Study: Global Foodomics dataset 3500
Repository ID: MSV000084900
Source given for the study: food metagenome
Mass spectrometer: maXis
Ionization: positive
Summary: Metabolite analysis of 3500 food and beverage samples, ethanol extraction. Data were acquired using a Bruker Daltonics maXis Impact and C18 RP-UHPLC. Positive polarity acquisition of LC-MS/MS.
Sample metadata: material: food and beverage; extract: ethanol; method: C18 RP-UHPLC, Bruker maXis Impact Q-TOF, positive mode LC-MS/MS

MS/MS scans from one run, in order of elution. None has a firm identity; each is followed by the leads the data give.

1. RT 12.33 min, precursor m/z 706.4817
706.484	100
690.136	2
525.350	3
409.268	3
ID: Best ion formula, uncertain: C40H69NO7P+. A better scan would help confirm this.

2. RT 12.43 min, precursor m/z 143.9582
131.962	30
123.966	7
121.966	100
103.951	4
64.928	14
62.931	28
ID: Reads as inorganic or metal-containing ion. Estimated probability 0.80.

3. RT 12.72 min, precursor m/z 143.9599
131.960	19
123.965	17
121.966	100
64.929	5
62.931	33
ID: Reads as inorganic or metal-containing ion. Estimated probability 0.80.

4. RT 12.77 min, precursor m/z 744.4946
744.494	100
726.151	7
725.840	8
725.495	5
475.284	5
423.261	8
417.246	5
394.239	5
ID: The ion is C41H72NNaO7P+. Another ion of the same compound would help confirm this.

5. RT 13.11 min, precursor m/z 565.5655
565.570	8	precursor
562.327	3
362.916	4
328.339	8
327.339	25
312.318	5
311.314	28
310.310	100	C20H40NO+
310.263	4
309.325	16
300.311	7
299.305	33	C18H39N2O+
284.283	4
283.283	23
282.280	95	C18H36NO+
281.295	15	C18H37N2+
226.951	14
158.964	12
ID: [M+H]+ of C36H72N2O2; a weak lead is N-[2-(hexadecanoylamino)ethyl]octadecanamide, CCCCCCCCCCCCCCCCCC(=O)NCCNC(=O)CCCCCCCCCCCCCCC or something close to it. Class: Fatty Acyls. Estimated probability 0.55.
Chance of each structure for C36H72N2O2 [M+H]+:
N-[2-(hexadecanoylamino)ethyl]octadecanamide, CCCCCCCCCCCCCCCCCC(=O)NCCNC(=O)CCCCCCCCCCCCCCC, p=55%
other, p=45%

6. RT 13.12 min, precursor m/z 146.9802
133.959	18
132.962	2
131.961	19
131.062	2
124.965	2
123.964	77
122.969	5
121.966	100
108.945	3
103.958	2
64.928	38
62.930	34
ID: Reads as inorganic or metal-containing ion. Estimated probability 0.80.

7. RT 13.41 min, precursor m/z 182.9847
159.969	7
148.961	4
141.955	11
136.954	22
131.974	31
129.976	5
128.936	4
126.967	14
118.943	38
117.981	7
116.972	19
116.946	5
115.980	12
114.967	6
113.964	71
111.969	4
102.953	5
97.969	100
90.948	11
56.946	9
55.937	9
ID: Reads as inorganic or metal-containing ion. Estimated probability 0.80.
